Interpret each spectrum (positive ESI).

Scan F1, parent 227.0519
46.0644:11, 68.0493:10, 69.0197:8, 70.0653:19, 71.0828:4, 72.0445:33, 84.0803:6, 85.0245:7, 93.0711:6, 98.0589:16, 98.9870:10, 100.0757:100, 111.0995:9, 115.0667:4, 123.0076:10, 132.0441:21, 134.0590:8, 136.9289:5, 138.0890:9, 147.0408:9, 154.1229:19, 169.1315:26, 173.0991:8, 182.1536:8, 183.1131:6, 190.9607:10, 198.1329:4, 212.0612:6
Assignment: Low-mass fragments fit 68.0493 C4H6N+, 46.0644 C2H8N+.

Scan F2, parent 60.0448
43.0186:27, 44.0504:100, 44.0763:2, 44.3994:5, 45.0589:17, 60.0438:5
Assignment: Ion formula C2H6NO+; adduct and structure open.

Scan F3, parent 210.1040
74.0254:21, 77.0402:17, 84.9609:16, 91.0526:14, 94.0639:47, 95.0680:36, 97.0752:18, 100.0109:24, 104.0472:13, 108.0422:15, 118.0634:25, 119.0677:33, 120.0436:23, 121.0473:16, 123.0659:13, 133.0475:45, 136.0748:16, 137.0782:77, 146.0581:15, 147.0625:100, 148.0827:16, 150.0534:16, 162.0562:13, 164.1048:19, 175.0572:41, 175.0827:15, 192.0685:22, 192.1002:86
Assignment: Not annotated.

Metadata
Sample origin: Homo sapiens
MS platform: 6545 Q-TOF LC/MS
Data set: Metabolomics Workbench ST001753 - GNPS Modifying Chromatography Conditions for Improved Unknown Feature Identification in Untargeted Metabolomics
